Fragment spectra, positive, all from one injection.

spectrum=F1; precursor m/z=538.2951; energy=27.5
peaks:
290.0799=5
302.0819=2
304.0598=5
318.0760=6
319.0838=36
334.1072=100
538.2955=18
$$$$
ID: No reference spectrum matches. Ranked ion formulas (unconfirmed): C35H40NO4+ 0.64; C27H44N3O6S+ 0.11. Assuming C35H40NO4+: fragments: 334.1072 C20H16NO4+, 318.0760 C19H12NO4+, 304.0598 C18H10NO4+.

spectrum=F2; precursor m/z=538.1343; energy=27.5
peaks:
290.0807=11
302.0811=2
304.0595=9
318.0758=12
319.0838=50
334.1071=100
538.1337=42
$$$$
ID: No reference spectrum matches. Ranked ion formulas (unconfirmed): C27H24NO11+ 0.71. Assuming C27H24NO11+: fragments: 334.1071 C20H16NO4+, 318.0758 C19H12NO4+, 304.0595 C18H10NO4+, 290.0807 C18H12NO3+.

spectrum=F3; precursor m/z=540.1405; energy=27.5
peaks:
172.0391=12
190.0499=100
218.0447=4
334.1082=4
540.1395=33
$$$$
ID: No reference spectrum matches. Ranked ion formulas (unconfirmed): C29H22N3O8+ 0.20.

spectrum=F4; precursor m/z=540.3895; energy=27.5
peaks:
67.0551=28 C5H7+
81.0706=35 C6H9+
83.0862=24 C6H11+
97.1017=65 C7H13+
107.0860=27 C8H11+
125.0962=69 C8H13O+
189.1121=27 C9H17O4+
227.1277=56 C12H19O4+
245.1381=34 C12H21O5+
505.3525=100 C30H49O6+ (H2O + NH3 lost)
$$$$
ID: Best ion formula, uncertain: C30H54NO7+.

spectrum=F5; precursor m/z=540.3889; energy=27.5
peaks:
67.0551=35 C5H7+
81.0705=33 C6H9+
93.0703=34 C7H9+
97.1016=83 C7H13+
125.0963=100 C8H13O+
189.1121=54 C9H17O4+
227.1276=70 C12H19O4+
245.1380=86 C12H21O5+
335.2582=69 C21H35O3+
505.3518=39 C30H49O6+ (H2O + NH3 lost)
$$$$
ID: Best ion formula, uncertain: C30H54NO7+.

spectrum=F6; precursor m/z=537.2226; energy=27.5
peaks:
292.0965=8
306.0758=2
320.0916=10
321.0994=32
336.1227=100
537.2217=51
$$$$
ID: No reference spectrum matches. Ranked ion formulas (unconfirmed): C29H33N2O8+ 0.31.

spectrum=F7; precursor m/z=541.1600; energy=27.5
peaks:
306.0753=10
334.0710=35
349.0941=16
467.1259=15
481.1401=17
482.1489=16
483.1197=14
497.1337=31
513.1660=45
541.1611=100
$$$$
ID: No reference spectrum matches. Ranked ion formulas (unconfirmed): C30H25N2O8+ 0.24. Neutral losses: CO to 513.1660, C2H4O2 to 481.1401.

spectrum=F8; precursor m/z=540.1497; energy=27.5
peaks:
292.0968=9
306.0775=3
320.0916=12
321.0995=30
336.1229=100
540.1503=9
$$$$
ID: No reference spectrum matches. Ranked ion formulas (unconfirmed): C27H26NO11+ 0.74. Assuming C27H26NO11+: main product ions: 336.1229 C20H18NO4+, 320.0916 C19H14NO4+, 292.0968 C18H14NO3+.

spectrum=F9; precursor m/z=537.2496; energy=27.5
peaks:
434.2480=4 C31H32NO+
449.1955=3
464.2216=2 C31H30NO3+ (CH3N3O lost)
475.2498=3 C31H31N4O+ (CH2O3 lost)
477.2282=3 C30H29N4O2+ (C2H4O2 lost)
478.2368=14
493.2596=12 C31H33N4O2+ (CO2 lost)
501.2294=3 C32H29N4O2+ (2 H2O lost)
519.2415=4 C32H31N4O3+ (H2O lost)
537.2498=100 C32H33N4O4+ (precursor)
$$$$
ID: C32H33N4O4+; most likely C32H32N4O4 as [M+H]+. No structure assigned. Likely class: Tetrapyrroles and derivatives.
Candidates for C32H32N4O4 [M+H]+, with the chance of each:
- C=Cc1c(C)c2cc3nc(cc4[nH]c(cc5nc(cc1[nH]2)C(C)=C5CC)c(C)c4C(=O)O)C(CCC(=O)O)=C3C, p=0.30
- CCC1=C(C)C2=CC3=NC(=CC4=NC(=CC5=NC(=CC1=N2)C(C)=C5)C(C)=C4CCC(=O)O)C(CCC(=O)O)=C3C, p=0.11
- CCC1=C(C)C2=NC1=CC1=NC(=CC3=NC(=CC4=NC(=C2)C(C)=C4C(=O)O)C(CCC(=O)O)=C3C)C(C)=C1CC, p=0.09
- CCC1=C(C)C2=CC3=NC(=CC4=NC(=CC5=NC(=CC1=N2)C(C)=C5C(=O)O)C(C)=C4CC)C(CCC(=O)O)=C3C, p=0.09
- CCC1=C(C)C2=CC3=NC(=CC4=NC(=CC5=NC(=CC1=N2)C(C)=C5CC(=O)O)C(C)=C4CC)C(C)=C3CC(=O)O, p=0.06
- none of these, p=0.35

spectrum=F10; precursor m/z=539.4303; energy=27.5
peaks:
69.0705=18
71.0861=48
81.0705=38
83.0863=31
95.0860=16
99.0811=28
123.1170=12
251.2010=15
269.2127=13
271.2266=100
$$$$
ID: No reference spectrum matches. Ranked ion formulas (unconfirmed): C32H59O6+ 0.89. The first would be C32H58O6 as [M+H]+. Assuming C32H59O6+: peaks explained: 271.2266 C16H31O3+, 251.2010 C16H27O2+, 123.1170 C9H15+, 99.0811 C6H11O+, 95.0860 C7H11+, 83.0863 C6H11+, 81.0705 C6H9+, 71.0861 C5H11+, 69.0705 C5H9+.

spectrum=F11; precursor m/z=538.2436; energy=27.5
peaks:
58.0661=47 C3H8N+
119.0494=18 C8H7O+
137.0598=65 C8H9O2+
147.0440=45 C9H7O2+
179.0708=13 C10H11O3+
207.0649=8 C11H11O4+
265.0859=14 C17H13O3+
282.0879=12 C17H14O4+•
297.1121=14 C18H17O4+
538.2469=100 C30H36NO8+ (precursor)
$$$$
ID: Best ion formula, uncertain: C30H36NO8+.

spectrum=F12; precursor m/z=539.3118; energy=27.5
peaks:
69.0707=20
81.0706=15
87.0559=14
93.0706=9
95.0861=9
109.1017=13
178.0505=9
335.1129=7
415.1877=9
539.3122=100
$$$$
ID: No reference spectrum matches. No confident formula. Small ions: 109.1017 C8H13+, 95.0861 C7H11+, 93.0706 C7H9+, 87.0559 C3H7N2O+, 81.0706 C6H9+.

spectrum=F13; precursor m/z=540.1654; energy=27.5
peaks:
334.1073=8 C20H16NO4+
336.1225=6 C20H18NO4+
464.1137=6 C28H18NO6+ (C3H8O2 lost)
482.1245=9 C28H20NO7+ (C3H6O lost)
492.1075=7 C29H18NO7+ (C2H8O lost)
496.1389=14 C29H22NO7+ (C2H4O lost)
508.1418=8
510.1187=25 C29H20NO8+ (C2H6 lost)
524.1343=36 C30H22NO8+ (CH4 lost)
540.1650=100 C31H26NO8+ (precursor)
$$$$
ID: Best ion formula, uncertain: C31H26NO8+.

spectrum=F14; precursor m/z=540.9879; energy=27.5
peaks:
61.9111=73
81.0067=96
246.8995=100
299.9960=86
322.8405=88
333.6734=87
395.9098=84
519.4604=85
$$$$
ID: Reads as inorganic or metal-containing ion.

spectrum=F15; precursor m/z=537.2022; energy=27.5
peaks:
290.0806=9 C18H12NO3+
302.0818=2
304.0605=8 C18H10NO4+
318.0760=10 C19H12NO4+
319.0840=43 C19H13NO4+•
334.1074=100 C20H16NO4+
537.2039=16 C32H29N2O6+ (precursor)
$$$$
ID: Best ion formula, uncertain: C32H29N2O6+.

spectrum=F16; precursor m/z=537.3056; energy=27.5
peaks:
67.0551=46 C5H7+
81.0706=63 C6H9+
93.0705=47 C7H9+
95.0860=56 C7H11+
107.0860=43 C8H11+
115.0393=100 C5H7O3+
121.1015=39 C9H13+
369.2415=41 C24H33O3+
387.2526=60 C24H35O4+
405.2633=42 C24H37O5+
$$$$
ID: Best ion formula, uncertain: C29H45O9+.

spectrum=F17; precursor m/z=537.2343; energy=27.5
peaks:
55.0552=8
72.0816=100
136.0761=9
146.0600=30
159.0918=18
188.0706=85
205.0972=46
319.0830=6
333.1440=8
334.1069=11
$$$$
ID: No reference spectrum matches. No confident formula. Small ions: 159.0918 C10H11N2+, 136.0761 C8H10NO+. Commonly read as 159.0918 (tryptophan immonium), though other structures fit.

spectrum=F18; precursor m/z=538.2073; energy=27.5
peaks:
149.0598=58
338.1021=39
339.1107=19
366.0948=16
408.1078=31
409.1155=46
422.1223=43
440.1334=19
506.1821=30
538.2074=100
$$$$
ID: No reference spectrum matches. No confident formula. Neutral losses: CH4O to 506.1821.

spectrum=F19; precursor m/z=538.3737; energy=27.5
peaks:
67.0551=17 C5H7+
79.0549=41 C6H7+
81.0706=18 C6H9+
93.0704=62 C7H9+
95.0861=17 C7H11+
107.0860=40 C8H11+
121.1015=32 C9H13+
133.1012=15 C10H13+
135.1170=36 C10H15+
277.2161=100 C18H29O2+
$$$$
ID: C30H52NO7+; most likely C30H48O7 as [M+NH4]+. No structure assigned.

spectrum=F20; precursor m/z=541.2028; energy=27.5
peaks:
118.0652=3
144.0807=6 C10H10N+
146.0602=38 C9H8NO+
153.0550=2
159.0919=5 C10H11N2+
170.0604=2
188.0707=100 C11H10NO2+
205.0972=39 C11H13N2O2+
$$$$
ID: Best ion formula, uncertain: C24H33N2O12+.

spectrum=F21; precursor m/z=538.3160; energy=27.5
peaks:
91.0550=4
93.0705=8 C7H9+
103.0546=5 C8H7+
121.0650=100 C8H9O+
336.1229=4
354.2431=3
382.2384=10 C24H32NO3+
400.2477=19 C24H34NO4+
418.2574=7 C24H36NO5+
538.3163=67 C32H44NO6+ (precursor)
$$$$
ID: Best ion formula, uncertain: C32H44NO6+.

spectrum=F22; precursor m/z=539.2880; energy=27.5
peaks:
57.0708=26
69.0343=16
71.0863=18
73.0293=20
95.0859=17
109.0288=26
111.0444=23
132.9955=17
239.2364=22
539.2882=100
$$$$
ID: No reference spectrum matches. No confident formula. Small ions: 111.0444 C6H7O2+, 109.0288 C6H5O2+, 95.0859 C7H11+, 71.0863 C5H11+.

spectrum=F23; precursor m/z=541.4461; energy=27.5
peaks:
57.0708=39 C4H9+
67.0551=50 C5H7+
69.0707=34 C5H9+
81.0706=71 C6H9+
93.0704=31 C7H9+
95.0861=66 C7H11+
109.1017=37 C8H13+
251.2003=100 C16H27O2+
269.2112=81 C16H29O3+
505.4234=53 C32H57O4+ (2 H2O lost)
$$$$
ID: C32H61O6+; most likely C32H60O6 as [M+H]+. No structure assigned.

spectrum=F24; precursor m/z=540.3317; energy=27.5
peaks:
91.0548=9 C7H7+
119.0494=7 C8H7O+
137.0598=46 C8H9O2+
320.0923=1
336.1237=2
368.2584=10 C24H34NO2+
386.2687=41 C24H36NO3+
404.2792=30 C24H38NO4+
540.3320=100 C32H46NO6+ (precursor)
$$$$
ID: Best ion formula, uncertain: C32H46NO6+.

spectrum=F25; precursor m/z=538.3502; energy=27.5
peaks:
60.0817=4 C3H10N+
86.0971=22 C5H12N+
104.1076=6 C5H14NO+
125.0000=11 C2H6O4P+
184.0733=100 C5H15NO4P+
520.3400=19 C26H51NO7P+ (H2O lost)
538.3487=6 C26H53NO8P+ (precursor)
$$$$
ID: C26H53NO8P+; most likely C26H52NO8P as [M+H]+. No structure assigned. Likely class: Glycerophospholipids.

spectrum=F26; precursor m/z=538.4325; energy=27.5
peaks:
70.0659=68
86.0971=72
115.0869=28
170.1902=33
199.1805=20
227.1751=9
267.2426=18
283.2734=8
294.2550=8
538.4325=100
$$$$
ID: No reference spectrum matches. No confident formula. Small ions: 170.1902 C11H24N+, 115.0869 C5H11N2O+, 86.0971 C5H12N+. Commonly read as 86.0971 (leucine or isoleucine immonium), though other structures fit.

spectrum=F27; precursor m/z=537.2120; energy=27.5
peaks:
137.0598=100 C8H9O2+
161.0600=19 C10H9O2+
175.0754=29 C11H11O2+
265.0861=34 C17H13O3+
285.1122=13 C17H17O4+
297.1126=23 C18H17O4+
319.0838=19
334.1077=34
459.1798=18 C28H27O6+ (C2H6O3 lost)
471.1827=13
$$$$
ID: C30H33O9+; most likely C30H32O9 as [M+H]+. No structure assigned.
Candidates, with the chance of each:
- COc1cc(C2Oc3c(OC)cc(C4Oc5c(OC)cc(C=CCO)cc5C4CO)cc3C2CO)ccc1O as [M+H]+, p=0.13
- COc1cc(C(O)C(CO)Oc2ccc(C3Oc4c(OC)cc(C=CCO)cc4C3CO)cc2OC)ccc1O as [M+H-H2O]+, p=0.08
- none of these, p=0.79

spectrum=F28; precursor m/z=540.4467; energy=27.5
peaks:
57.0708=25 C4H9+
71.0863=25 C5H11+
85.1018=11 C6H13+
89.0603=76
133.0856=26
177.1120=5
321.0997=11
336.1228=100
523.4197=54 C28H59O8+ (NH3 lost)
540.4462=23 C28H62NO8+ (precursor)
$$$$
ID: C28H62NO8+; most likely C28H58O8 as [M+NH4]+. No structure assigned. Likely class: Organooxygen compounds.
Candidates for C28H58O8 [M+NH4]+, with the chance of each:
- CCCCCCCCCCCCCCOCCOCCOCCOCCOCCOCCOCCO, p=0.46
- none of these, p=0.54

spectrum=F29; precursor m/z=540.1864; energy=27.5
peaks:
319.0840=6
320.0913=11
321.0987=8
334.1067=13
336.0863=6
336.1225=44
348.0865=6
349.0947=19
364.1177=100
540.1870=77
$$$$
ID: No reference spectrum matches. Ranked ion formulas (unconfirmed): C28H30NO10+ 0.86. Assuming C28H30NO10+: fragment formulas: 364.1177 C21H18NO5+, 348.0865 C20H14NO5+, 336.1225 C20H18NO4+, 336.0863 C19H14NO5+, 334.1067 C20H16NO4+, 320.0913 C19H14NO4+.

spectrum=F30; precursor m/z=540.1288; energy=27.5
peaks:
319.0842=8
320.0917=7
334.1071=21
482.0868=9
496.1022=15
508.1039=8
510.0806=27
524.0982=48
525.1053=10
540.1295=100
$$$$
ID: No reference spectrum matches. Ranked ion formulas (unconfirmed): C30H22NO9+ 0.60. The first would be C30H21NO9 as [M+H]+. Assuming C30H22NO9+: main product ions: 524.0982 C29H18NO9+, 510.0806 C28H16NO9+, 508.1039 C29H18NO8+, 496.1022 C28H18NO8+, 482.0868 C27H16NO8+, 334.1071 C20H16NO4+, 320.0917 C19H14NO4+. Neutral losses: CH4O to 508.1039.

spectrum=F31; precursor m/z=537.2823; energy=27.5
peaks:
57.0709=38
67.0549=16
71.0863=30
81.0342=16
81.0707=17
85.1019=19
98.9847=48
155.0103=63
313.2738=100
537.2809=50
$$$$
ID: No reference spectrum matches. Ranked ion formulas (unconfirmed): C25H46O10P+ 0.38; C30H42NaO7+ 0.16. Small ions: 85.1019 C6H13+, 81.0342 C5H5O+, 67.0549 C5H7+.

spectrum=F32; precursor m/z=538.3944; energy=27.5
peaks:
57.0708=78 C4H9+
71.0863=73 C5H11+
81.0705=38 C6H9+
83.0863=31 C6H11+
85.1018=57 C6H13+
95.0861=73 C7H11+
109.1017=46 C8H13+
341.3049=100 C21H41O3+
359.3153=72 C21H43O4+
429.3203=62 C24H45O6+
$$$$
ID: Likely the lipid MGMG 18:0 (C27H52O9, [M+NH4]+).

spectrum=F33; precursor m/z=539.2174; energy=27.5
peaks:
292.0964=9 C18H14NO3+
306.0757=3
320.0920=10 C19H14NO4+
321.0993=29 C19H15NO4+•
336.1228=100 C20H18NO4+
$$$$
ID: Best ion formula, uncertain: C32H31N2O6+.

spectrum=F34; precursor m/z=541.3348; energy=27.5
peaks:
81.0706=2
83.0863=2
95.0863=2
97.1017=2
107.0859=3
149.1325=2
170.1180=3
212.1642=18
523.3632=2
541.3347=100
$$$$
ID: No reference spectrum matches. No confident formula. Small ions: 170.1180 C9H16NO2+, 149.1325 C11H17+, 107.0859 C8H11+, 97.1017 C7H13+, 95.0863 C7H11+, 81.0706 C6H9+.

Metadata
Source given for the study: Coptis chinensis
MS platform: Q Exactive
Study: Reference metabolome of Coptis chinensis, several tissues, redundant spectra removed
